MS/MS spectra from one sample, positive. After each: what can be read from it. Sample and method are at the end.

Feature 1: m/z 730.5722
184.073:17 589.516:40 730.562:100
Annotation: C41H81NO7P+; most likely C41H80NO7P as [M+H]+. No structure assigned. Retention 392 s.
Fragment ions: 184.073 = C5H15NO4P+ | 589.516 = C38H69O4+

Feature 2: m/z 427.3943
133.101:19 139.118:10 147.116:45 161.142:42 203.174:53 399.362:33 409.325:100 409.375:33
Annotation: Ion formula probably C30H51O+. This scan alone may not settle the call. Retention 400 s.

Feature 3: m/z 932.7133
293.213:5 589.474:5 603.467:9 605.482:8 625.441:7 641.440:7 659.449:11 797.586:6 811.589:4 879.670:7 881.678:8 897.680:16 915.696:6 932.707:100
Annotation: Mass differences fit NH3 to 915.696, H2O + NH3 to 897.680. Retention 409 s.

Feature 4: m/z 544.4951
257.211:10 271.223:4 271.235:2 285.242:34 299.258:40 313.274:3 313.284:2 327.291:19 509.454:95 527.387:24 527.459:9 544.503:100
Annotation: Ranked ion formulas (unconfirmed): C32H66NO5+ 0.40. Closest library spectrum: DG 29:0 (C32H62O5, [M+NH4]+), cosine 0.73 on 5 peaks; too weak to name it. Retention 413 s.

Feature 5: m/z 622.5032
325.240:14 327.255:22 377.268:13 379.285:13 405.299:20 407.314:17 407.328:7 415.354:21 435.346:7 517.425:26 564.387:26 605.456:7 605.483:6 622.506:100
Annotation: Composition C37H68NO6+; not identified further. Retention 421 s.
Fragment ions: 325.240 = C22H31NO+• | 327.255 = C19H35O4+ | 377.268 = C23H37O4+ | 379.285 = C23H39O4+ | 405.299 = C25H41O4+ | 407.314 = C25H43O4+ | 415.354 = C28H47O2+ | 435.346 = C27H47O4+ | 517.425 = C33H57O4+ | 622.506 = C37H68NO6+ (precursor)

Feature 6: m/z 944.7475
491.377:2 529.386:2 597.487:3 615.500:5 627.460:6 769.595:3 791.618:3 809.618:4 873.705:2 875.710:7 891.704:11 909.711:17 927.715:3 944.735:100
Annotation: Ion formula probably C57H102NO9+. This scan alone may not settle the call. Retention 435 s.
Fragment ions: 529.386 = C33H53O5+ | 597.487 = C39H65O4+ | 615.500 = C39H67O5+ | 627.460 = C39H63O6+ | 769.595 = C48H81O7+ | 873.705 = C53H95NO8+• | 891.704 = C57H95O7+ (loss of 2 H2O + NH3)

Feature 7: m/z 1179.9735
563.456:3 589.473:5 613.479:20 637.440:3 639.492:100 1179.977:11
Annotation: Ion formula probably C72H132NaO10+. This ion alone may not settle the call. Much of the strong signal is not assigned to this ion. Retention 437 s.

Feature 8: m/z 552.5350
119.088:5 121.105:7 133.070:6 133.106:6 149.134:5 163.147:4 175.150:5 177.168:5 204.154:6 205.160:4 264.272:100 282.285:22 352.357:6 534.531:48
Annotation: Composition C35H70NO3+; not identified further. This scan alone may not settle the call. Retention 461 s.

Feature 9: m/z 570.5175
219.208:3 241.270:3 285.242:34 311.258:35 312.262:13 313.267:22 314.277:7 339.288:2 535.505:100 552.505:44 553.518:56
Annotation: Ion formula probably C35H69O5+. What was isolated is the M+1 isotope of that ion. Retention 469 s.

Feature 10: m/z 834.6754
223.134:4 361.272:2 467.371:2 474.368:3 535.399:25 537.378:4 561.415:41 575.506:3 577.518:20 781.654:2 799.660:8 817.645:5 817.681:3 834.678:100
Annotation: Ion formula probably C50H92NO8+. Retention 487 s.
Fragment ions: 223.134 = C13H19O3+ | 361.272 = C23H37O3+ | 467.371 = C28H51O5+ | 535.399 = C32H55O6+ | 537.378 = C31H53O7+ | 561.415 = C34H57O6+ | 575.506 = C37H67O4+ | 577.518 = C37H69O4+ | 781.654 = C47H89O8+ (loss of C3H3N) | 834.678 = C50H92NO8+ (precursor)

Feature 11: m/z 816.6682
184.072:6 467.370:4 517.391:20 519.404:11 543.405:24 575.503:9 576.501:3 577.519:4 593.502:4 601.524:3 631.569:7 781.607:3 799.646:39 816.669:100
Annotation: Ion formula probably C50H90NO7+. Retention 499 s.
Fragment ions: 184.072 = C9H12O4+• | 467.370 = C28H51O5+ | 517.391 = C32H53O5+ | 519.404 = C32H55O5+ | 543.405 = C34H55O5+ | 575.503 = C37H67O4+ | 576.501 = C36H66NO4+ | 577.519 = C37H69O4+ | 593.502 = C36H67NO5+• | 631.569 = C41H75O4+ | 799.646 = C50H87O7+ (loss of NH3) | 816.669 = C50H90NO7+ (precursor)

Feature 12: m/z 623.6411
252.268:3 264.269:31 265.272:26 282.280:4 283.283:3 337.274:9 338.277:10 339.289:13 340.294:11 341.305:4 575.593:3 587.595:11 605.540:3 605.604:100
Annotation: Ion formula probably C40H83N2O2+. This ion alone may not settle the call. Much of the strong signal is not assigned to this ion. Retention 502 s.

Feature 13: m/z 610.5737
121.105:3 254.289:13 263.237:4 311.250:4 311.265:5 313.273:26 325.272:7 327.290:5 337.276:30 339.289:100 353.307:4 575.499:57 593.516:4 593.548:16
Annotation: Ion formula probably C38H76NO4+. Retention 512 s.
Fragment ions: 263.237 = C18H31O+ | 313.273 = C19H37O3+ | 325.272 = C20H37O3+ | 327.290 = C20H39O3+ | 339.289 = C21H39O3+ | 593.548 = C38H73O4+ (loss of NH3)

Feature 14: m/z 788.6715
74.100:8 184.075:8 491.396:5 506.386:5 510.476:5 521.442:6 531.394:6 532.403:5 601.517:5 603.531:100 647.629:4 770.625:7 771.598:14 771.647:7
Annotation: Ion formula probably C49H90NO6+. Retention 513 s.
Fragment ions: 184.075 = C12H10NO+ | 506.386 = C30H52NO5+ | 532.403 = C32H54NO5+ | 601.517 = C39H69O4+ | 603.531 = C39H71O4+ | 647.629 = C43H83O3+ | 771.647 = C49H87O6+ (loss of NH3)

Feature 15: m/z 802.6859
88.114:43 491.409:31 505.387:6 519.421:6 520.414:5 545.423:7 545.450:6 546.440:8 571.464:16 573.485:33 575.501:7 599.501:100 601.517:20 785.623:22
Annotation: Ion formula probably C50H92NO6+. Retention 515 s.
Fragment ions: 491.409 = C31H55O4+ | 505.387 = C31H53O5+ | 545.423 = C34H57O5+ | 571.464 = C36H61NO4+• | 573.485 = C37H65O4+ | 575.501 = C37H67O4+ | 599.501 = C39H67O4+ | 601.517 = C39H69O4+

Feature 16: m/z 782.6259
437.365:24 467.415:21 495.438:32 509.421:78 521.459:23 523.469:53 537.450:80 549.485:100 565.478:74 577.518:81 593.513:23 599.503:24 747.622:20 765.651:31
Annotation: Ion formula probably C49H84NO6+. Retention 518 s.
Fragment ions: 467.415 = C32H53NO+• | 495.438 = C31H59O4+ | 509.421 = C31H57O5+ | 523.469 = C33H63O4+ | 537.450 = C33H61O5+ | 549.485 = C35H65O4+ | 577.518 = C37H69O4+ | 593.513 = C37H69O5+ | 599.503 = C39H67O4+

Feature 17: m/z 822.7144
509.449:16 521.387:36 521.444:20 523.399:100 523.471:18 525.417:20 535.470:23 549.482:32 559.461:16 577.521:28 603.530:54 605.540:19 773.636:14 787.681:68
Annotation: Ion formula probably C50H96NO7+. Retention 518 s.
Fragment ions: 523.399 = C31H55O6+ | 523.471 = C33H63O4+ | 525.417 = C31H57O6+ | 535.470 = C34H63O4+ | 559.461 = C32H63O7+ | 577.521 = C37H69O4+ | 605.540 = C38H71NO4+• | 787.681 = C50H91O6+ (loss of H2O + NH3)

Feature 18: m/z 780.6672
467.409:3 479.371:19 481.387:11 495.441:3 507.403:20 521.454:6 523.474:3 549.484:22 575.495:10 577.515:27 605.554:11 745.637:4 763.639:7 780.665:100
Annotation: Ion formula probably C47H90NO7+. Retention 521 s.
Fragment ions: 467.409 = C29H55O4+ | 479.371 = C29H51O5+ | 481.387 = C29H53O5+ | 495.441 = C31H59O4+ | 507.403 = C31H55O5+ | 521.454 = C33H61O4+ | 523.474 = C33H63O4+ | 549.484 = C35H65O4+ | 575.495 = C36H65NO4+• | 577.515 = C37H69O4+ | 605.554 = C39H73O4+ | 745.637 = C47H85O6+ (loss of H2O + NH3) | 763.639 = C47H87O7+ (loss of NH3) | 780.665 = C47H90NO7+ (precursor)

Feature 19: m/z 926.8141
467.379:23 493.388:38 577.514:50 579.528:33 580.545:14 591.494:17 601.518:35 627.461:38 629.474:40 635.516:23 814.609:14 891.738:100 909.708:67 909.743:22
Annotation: Composition C59H108NO6+; not identified further. Retention 539 s.

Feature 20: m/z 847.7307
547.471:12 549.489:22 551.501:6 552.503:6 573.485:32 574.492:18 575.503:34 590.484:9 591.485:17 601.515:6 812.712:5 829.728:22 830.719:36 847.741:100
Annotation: Composition C53H99O7+; not identified further. Retention 541 s.
Fragment ions: 547.471 = C35H63O4+ | 549.489 = C35H65O4+ | 551.501 = C35H67O4+ | 573.485 = C37H65O4+ | 574.492 = C37H66O4+• | 575.503 = C37H67O4+ | 601.515 = C39H69O4+ | 829.728 = C53H97O6+ (loss of H2O) | 847.741 = C53H99O7+ (precursor)

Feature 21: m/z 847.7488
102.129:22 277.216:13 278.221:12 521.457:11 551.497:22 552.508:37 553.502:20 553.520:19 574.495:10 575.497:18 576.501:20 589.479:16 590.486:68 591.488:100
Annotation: Ion formula probably C53H100NO6+. What was isolated is the M+1 isotope of that ion. Retention 557 s.

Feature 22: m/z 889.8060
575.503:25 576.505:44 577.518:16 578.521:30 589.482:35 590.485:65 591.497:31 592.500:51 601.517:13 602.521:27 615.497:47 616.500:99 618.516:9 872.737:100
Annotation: Ion formula probably C60H105O4+. Much of the strong signal is not assigned to this ion. Retention 557 s.

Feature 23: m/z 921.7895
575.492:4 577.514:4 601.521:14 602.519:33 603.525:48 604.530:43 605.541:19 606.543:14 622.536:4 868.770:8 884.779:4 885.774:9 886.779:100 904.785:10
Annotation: Ion formula probably C60H105O6+. This ion alone may not settle the call. Retention 560 s.

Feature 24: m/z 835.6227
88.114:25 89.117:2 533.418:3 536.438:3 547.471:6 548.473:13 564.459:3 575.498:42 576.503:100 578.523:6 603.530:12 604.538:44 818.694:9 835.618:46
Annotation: Ion formula probably C51H88KO6+. Retention 564 s.
Fragment ions: 547.471 = C35H63O4+ | 548.473 = C37H65K+• | 575.498 = C39H68K+ | 576.503 = C39H69K+• | 603.530 = C41H72K+ | 604.538 = C41H73K+• | 835.618 = C51H88KO6+ (precursor)

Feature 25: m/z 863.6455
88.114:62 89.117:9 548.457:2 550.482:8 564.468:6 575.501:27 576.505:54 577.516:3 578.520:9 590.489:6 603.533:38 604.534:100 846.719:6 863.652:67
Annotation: Ion formula probably C53H92KO6+. Retention 582 s.
Fragment ions: 575.501 = C37H67O4+ | 576.505 = C39H69K+• | 603.533 = C39H71O4+ | 604.534 = C41H73K+• | 863.652 = C53H92KO6+ (precursor)

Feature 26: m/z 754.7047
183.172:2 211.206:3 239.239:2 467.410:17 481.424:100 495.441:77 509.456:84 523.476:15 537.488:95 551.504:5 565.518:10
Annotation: Ranked ion formulas (unconfirmed): C50H92NO3+ 0.78. If right, neutral C50H88O3, [M+NH4]+. Retention 586 s.

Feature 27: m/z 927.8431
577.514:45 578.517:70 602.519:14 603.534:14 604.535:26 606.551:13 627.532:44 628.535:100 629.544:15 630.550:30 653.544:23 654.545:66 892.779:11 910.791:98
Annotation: Ion formula probably C59H111N2O5+. This ion alone may not settle the call. Retention 636 s.

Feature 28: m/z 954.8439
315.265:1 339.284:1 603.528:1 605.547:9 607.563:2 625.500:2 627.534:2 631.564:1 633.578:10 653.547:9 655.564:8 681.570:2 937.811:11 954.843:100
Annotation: Composition C61H112NO6+; not identified further. Retention 649 s.
Fragment ions: 605.547 = C39H73O4+ | 607.563 = C39H75O4+ | 627.534 = C41H71O4+ | 631.564 = C41H75O4+ | 633.578 = C41H77O4+ | 653.547 = C43H73O4+ | 655.564 = C43H75O4+ | 681.570 = C44H75NO4+• | 954.843 = C61H112NO6+ (precursor)

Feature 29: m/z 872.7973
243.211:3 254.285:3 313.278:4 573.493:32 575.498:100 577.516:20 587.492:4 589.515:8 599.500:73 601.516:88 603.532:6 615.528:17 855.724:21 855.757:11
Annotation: Ion formula probably C54H107NNaO5+. This ion alone may not settle the call. Retention 650 s.
Fragment ions: 575.498 = C35H68NaO4+ | 589.515 = C36H70NaO4+ | 601.516 = C37H70NaO4+ | 603.532 = C37H72NaO4+ | 615.528 = C38H72NaO4+

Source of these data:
Sample origin: Homo sapiens
Treatment: vehicle control (untreated)
Material: white adipose tissue
Method: positive ion mode
Dataset: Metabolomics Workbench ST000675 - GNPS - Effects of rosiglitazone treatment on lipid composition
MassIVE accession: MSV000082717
